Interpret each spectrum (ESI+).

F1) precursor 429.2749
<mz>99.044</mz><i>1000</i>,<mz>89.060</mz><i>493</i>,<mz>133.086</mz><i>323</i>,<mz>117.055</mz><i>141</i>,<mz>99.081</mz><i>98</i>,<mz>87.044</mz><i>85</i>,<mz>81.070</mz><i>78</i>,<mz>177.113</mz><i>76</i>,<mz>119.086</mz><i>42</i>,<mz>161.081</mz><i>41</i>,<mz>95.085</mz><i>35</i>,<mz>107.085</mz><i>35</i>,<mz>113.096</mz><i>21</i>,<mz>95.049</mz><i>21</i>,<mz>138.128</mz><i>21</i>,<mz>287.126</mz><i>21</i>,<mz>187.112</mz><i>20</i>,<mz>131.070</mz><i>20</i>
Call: Small ions: 133.086 C6H13O3+, 117.055 C5H9O3+, 99.081 C6H11O+, 99.044 C5H7O2+, 89.060 C4H9O2+, 87.044 C4H7O2+, 81.070 C6H9+. Possible markers: 133.086 (polyethylene glycol unit), 89.060 (polyethylene glycol unit). Retention 378 s.

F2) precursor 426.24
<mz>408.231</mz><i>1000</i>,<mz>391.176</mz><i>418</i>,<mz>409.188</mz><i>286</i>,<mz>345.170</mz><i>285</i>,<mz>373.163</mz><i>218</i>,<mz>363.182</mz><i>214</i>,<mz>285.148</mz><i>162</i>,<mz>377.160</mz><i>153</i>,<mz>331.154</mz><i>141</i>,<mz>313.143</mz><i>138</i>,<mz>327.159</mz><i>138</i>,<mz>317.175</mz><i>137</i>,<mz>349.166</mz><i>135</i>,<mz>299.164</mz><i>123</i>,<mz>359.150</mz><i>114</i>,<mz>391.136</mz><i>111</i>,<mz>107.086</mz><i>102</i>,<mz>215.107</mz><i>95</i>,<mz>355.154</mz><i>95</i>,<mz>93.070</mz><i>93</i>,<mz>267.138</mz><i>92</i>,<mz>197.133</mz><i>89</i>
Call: Small ions: 107.086 C8H11+, 93.070 C7H9+. Retention 407 s.

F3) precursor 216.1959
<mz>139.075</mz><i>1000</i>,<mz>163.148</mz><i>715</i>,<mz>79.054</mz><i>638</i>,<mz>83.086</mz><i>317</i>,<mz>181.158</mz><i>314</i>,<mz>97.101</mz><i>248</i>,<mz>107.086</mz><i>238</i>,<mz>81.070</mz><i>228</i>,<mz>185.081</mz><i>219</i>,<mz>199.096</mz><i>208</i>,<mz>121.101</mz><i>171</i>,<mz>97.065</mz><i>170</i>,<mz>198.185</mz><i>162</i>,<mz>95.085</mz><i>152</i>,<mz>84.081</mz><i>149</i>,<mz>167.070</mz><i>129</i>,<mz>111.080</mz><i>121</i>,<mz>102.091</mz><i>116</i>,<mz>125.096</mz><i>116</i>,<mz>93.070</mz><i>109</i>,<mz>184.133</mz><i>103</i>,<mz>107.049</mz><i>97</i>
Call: Small ions: 102.091 C5H12NO+, 97.101 C7H13+, 84.081 C5H10N+, 83.086 C6H11+. Retention 414 s.

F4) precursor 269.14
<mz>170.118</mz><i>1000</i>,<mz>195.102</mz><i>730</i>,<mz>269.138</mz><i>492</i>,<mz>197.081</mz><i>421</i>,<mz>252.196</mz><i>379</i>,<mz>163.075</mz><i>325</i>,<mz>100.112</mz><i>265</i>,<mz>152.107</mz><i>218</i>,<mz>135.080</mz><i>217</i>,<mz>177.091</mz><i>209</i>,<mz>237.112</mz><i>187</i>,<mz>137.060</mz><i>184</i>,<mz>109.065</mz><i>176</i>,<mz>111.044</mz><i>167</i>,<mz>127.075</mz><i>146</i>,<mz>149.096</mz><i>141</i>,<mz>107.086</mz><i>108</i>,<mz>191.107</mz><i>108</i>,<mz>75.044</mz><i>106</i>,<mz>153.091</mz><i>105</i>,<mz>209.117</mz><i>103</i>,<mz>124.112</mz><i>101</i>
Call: Small ions: 152.107 C9H14NO+, 149.096 C10H13O+, 135.080 C9H11O+, 127.075 C7H11O2+, 124.112 C8H14N+, 111.044 C6H7O2+, 109.065 C7H9O+, 107.086 C8H11+, 100.112 C6H14N+, 75.044 C3H7O2+. Retention 388 s.

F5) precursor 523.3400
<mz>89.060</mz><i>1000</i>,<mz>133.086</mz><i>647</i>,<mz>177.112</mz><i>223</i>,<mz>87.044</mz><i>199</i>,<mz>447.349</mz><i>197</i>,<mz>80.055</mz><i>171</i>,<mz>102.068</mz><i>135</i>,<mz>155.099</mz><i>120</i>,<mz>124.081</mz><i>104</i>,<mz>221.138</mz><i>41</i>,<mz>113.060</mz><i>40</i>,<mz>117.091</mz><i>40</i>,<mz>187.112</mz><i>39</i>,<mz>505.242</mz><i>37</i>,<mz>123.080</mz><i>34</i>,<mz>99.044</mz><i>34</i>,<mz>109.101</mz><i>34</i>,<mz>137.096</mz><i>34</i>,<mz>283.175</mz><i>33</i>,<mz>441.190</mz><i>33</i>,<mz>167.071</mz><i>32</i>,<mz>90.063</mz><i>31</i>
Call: Small ions: 133.086 C6H13O3+, 89.060 C4H9O2+, 87.044 C4H7O2+. Possible markers: 133.086 (polyethylene glycol unit), 89.060 (polyethylene glycol unit). Retention 385 s.

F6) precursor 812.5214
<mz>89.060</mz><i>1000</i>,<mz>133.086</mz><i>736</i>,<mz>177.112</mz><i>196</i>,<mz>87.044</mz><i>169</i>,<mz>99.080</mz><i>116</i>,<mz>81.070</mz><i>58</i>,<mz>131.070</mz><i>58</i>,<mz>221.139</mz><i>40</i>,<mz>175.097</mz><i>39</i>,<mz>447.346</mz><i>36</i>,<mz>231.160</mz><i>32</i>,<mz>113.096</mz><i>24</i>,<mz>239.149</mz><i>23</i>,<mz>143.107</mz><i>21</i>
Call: Small ions: 133.086 C6H13O3+, 131.070 C6H11O3+, 99.080 C6H11O+, 89.060 C4H9O2+, 87.044 C4H7O2+, 81.070 C6H9+. Possible markers: 133.086 (polyethylene glycol unit), 89.060 (polyethylene glycol unit). Retention 364 s.

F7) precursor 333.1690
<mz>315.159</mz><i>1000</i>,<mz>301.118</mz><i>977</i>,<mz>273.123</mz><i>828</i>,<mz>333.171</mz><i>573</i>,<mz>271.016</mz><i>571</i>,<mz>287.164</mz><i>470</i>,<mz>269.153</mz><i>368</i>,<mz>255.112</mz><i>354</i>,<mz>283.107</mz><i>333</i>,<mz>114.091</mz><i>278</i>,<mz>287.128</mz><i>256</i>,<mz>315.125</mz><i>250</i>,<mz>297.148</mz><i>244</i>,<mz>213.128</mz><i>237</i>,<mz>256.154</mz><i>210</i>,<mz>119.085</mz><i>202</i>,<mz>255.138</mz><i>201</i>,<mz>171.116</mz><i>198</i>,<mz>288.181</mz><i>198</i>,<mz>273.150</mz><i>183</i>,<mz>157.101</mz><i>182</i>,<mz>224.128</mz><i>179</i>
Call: Small ions: 171.116 C13H15+, 157.101 C12H13+, 119.085 C9H11+, 114.091 C6H12NO+. Retention 373 s.

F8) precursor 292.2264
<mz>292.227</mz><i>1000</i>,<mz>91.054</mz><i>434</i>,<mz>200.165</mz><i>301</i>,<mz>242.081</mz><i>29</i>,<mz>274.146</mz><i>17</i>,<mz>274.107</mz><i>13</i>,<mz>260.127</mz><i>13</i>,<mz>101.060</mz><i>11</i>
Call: Small ions: 91.054 C7H7+. Possible markers: 91.054 (benzyl or tropylium). Retention 375 s.

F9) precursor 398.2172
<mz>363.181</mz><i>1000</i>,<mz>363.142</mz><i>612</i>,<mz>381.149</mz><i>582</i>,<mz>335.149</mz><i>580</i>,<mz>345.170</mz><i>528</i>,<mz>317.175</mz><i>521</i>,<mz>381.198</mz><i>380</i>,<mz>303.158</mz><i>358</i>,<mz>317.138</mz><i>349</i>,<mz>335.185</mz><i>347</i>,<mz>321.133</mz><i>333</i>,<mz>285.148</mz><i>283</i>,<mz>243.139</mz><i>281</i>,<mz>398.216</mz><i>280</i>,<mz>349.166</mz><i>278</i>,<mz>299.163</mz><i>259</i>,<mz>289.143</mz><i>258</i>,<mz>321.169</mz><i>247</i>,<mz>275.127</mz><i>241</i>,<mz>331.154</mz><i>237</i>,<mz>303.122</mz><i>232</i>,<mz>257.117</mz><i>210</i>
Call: No confident match or formula. Retention 412 s.

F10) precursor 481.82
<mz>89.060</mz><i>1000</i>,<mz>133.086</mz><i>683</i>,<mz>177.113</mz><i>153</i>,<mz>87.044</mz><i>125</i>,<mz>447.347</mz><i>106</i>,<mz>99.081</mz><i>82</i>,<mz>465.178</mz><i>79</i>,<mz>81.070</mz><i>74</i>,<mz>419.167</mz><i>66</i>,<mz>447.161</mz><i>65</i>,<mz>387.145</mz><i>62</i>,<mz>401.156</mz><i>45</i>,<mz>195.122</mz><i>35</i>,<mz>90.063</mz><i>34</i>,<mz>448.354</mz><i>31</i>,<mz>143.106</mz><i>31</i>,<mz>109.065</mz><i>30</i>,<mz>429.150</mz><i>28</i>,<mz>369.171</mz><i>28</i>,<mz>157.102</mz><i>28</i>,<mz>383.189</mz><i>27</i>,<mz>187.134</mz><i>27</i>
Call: Small ions: 133.086 C6H13O3+, 99.081 C6H11O+, 89.060 C4H9O2+, 87.044 C4H7O2+, 81.070 C6H9+. Possible markers: 133.086 (polyethylene glycol unit), 89.060 (polyethylene glycol unit). Retention 379 s.

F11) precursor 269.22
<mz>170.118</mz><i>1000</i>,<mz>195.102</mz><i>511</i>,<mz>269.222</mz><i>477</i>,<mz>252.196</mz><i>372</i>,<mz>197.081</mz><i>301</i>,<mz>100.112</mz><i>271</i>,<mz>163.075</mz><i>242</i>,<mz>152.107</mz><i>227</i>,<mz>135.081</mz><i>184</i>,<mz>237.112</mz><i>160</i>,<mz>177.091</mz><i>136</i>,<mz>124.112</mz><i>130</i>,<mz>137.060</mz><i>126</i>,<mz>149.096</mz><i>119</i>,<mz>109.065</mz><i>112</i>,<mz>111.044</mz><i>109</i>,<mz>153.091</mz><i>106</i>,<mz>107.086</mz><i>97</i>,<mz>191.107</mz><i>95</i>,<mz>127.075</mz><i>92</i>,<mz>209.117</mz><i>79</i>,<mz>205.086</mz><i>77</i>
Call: Small ions: 100.112 C6H14N+. Retention 388 s.

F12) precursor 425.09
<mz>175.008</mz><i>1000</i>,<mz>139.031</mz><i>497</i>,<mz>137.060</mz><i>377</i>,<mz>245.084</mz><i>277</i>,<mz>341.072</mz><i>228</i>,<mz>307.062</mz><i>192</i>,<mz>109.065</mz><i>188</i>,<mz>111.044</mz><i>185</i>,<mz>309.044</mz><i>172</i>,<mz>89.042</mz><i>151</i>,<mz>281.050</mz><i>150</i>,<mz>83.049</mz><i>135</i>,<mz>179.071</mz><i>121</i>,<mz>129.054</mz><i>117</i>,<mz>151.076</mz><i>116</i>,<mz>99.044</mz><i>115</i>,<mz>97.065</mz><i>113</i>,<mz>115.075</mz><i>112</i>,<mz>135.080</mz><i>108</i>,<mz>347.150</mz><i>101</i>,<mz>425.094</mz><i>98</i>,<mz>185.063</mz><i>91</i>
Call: Small ions: 135.080 C9H11O+, 115.075 C6H11O2+, 109.065 C7H9O+, 99.044 C5H7O2+, 97.065 C6H9O+, 83.049 C5H7O+. Retention 415 s.

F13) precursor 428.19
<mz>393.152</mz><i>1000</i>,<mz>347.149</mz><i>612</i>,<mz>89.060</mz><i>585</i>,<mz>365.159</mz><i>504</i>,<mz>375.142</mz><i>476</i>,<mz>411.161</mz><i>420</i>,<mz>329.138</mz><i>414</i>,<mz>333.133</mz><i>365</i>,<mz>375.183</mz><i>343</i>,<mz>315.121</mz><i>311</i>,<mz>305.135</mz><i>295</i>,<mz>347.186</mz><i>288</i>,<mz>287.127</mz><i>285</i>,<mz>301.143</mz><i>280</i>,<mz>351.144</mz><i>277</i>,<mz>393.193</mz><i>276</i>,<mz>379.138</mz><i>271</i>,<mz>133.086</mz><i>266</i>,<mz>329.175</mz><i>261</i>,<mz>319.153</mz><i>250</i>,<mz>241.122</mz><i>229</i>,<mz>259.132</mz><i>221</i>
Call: Small ions: 133.086 C6H13O3+, 89.060 C4H9O2+. Possible markers: 133.086 (polyethylene glycol unit), 89.060 (polyethylene glycol unit). Retention 366 s.

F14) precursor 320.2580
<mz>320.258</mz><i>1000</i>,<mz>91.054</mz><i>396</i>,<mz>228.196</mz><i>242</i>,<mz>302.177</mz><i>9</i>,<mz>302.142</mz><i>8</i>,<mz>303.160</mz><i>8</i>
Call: Small ions: 91.054 C7H7+. Possible markers: 91.054 (benzyl or tropylium). Retention 419 s.

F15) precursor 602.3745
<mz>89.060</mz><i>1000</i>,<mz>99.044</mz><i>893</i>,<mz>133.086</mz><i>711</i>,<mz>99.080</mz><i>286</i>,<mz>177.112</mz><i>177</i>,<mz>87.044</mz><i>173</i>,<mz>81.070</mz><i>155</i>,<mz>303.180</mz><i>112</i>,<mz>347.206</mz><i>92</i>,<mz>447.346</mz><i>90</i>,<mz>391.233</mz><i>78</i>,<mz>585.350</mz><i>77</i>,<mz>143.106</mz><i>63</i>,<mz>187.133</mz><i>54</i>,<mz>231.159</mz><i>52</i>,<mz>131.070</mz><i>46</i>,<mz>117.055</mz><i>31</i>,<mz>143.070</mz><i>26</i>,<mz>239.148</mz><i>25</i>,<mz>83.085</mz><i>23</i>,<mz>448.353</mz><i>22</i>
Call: Small ions: 133.086 C6H13O3+, 99.080 C6H11O+, 99.044 C5H7O2+, 89.060 C4H9O2+, 87.044 C4H7O2+, 81.070 C6H9+. Possible markers: 133.086 (polyethylene glycol unit), 89.060 (polyethylene glycol unit). Retention 408 s.

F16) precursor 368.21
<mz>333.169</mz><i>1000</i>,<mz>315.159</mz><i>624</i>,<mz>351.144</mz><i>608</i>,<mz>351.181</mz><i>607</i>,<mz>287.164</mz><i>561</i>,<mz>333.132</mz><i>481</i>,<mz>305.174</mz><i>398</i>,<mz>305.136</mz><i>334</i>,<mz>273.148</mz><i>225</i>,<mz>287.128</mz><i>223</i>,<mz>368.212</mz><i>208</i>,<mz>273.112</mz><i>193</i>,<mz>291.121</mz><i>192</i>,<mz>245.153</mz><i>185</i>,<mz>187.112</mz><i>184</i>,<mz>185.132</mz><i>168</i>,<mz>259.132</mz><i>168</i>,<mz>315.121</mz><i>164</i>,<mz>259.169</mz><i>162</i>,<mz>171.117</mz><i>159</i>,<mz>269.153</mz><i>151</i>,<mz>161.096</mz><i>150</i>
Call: Small ions: 171.117 C13H15+. Retention 394 s.

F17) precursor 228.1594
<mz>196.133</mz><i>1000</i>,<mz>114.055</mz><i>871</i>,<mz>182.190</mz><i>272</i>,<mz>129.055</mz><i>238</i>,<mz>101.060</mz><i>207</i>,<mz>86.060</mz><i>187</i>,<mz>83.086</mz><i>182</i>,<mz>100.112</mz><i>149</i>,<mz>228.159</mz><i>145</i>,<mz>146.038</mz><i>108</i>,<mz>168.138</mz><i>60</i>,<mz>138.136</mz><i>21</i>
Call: Small ions: 168.138 C10H18NO+, 129.055 C6H9O3+, 114.055 C5H8NO2+, 101.060 C5H9O2+, 100.112 C6H14N+, 86.060 C4H8NO+, 83.086 C6H11+. Retention 387 s.

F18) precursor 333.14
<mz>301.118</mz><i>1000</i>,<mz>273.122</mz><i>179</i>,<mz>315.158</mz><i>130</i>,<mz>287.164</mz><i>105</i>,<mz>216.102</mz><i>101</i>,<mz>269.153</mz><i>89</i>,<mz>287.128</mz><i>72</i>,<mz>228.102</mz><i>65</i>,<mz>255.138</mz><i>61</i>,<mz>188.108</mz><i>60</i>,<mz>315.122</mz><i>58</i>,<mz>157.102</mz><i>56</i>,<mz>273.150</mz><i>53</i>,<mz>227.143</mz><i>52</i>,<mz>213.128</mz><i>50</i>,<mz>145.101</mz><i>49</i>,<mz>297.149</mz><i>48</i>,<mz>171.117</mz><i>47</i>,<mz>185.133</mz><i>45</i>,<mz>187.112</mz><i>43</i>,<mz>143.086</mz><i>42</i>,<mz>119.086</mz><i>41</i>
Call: Reads as metal adduct ion. Retention 389 s.

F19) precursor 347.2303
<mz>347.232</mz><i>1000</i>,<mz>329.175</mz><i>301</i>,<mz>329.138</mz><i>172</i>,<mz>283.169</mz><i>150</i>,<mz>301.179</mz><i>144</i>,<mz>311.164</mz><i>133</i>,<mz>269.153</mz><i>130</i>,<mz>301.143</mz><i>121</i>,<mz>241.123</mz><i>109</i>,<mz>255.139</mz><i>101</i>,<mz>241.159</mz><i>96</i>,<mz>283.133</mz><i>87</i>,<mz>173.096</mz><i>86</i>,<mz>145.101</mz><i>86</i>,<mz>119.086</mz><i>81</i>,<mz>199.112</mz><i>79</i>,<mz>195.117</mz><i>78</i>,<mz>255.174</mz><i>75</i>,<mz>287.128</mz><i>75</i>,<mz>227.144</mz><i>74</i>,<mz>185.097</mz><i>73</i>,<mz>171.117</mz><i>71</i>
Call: Small ions: 145.101 C11H13+, 119.086 C9H11+. Retention 423 s.

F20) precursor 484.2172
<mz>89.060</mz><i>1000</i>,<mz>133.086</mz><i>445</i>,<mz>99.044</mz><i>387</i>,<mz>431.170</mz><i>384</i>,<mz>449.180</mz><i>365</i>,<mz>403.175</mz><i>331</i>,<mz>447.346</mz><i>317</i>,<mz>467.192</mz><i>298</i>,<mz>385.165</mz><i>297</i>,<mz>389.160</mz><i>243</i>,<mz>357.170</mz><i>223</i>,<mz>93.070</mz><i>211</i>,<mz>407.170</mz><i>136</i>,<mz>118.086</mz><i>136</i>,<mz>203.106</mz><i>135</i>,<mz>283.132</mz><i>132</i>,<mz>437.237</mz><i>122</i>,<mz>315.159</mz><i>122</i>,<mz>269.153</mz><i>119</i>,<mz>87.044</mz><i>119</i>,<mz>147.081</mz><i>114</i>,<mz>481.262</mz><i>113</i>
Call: Small ions: 133.086 C6H13O3+, 118.086 C5H12NO2+, 99.044 C5H7O2+, 93.070 C7H9+, 89.060 C4H9O2+, 87.044 C4H7O2+. Possible markers: 133.086 (polyethylene glycol unit), 89.060 (polyethylene glycol unit). Retention 376 s.

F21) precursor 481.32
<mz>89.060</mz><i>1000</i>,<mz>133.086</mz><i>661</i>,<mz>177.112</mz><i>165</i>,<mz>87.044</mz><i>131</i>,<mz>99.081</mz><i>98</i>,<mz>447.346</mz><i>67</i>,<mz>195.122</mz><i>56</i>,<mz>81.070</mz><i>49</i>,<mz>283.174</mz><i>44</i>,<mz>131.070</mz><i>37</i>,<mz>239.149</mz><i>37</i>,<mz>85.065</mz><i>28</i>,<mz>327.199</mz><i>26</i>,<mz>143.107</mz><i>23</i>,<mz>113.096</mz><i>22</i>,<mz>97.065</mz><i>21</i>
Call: Small ions: 133.086 C6H13O3+, 99.081 C6H11O+, 89.060 C4H9O2+, 87.044 C4H7O2+. Possible markers: 133.086 (polyethylene glycol unit), 89.060 (polyethylene glycol unit). Retention 379 s.

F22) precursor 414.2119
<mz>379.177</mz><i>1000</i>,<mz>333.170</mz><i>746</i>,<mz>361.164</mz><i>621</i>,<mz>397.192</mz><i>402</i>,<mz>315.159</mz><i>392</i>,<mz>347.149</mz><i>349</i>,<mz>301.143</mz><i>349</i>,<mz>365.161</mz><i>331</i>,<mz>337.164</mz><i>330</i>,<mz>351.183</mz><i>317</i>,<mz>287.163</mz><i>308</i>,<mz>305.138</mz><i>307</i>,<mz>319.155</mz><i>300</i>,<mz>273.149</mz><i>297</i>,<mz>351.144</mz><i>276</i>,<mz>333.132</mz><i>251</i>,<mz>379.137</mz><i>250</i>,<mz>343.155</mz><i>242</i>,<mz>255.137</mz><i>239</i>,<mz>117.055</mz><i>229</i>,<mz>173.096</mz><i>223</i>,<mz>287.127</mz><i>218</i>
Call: Small ions: 117.055 C5H9O3+. Retention 393 s.

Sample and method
Source given for the study: environmental samples
Acquired on: Q Exactive
Preparation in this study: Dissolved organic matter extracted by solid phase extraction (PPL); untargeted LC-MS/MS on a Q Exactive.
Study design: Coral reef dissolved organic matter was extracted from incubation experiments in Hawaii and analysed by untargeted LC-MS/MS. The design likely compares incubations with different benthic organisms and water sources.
Extract: solid phase extraction PPL
Setting: coral reef incubation experiment
Material: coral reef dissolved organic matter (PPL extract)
Data set: Coral reef DOM - REACTOME Hawaii 2017
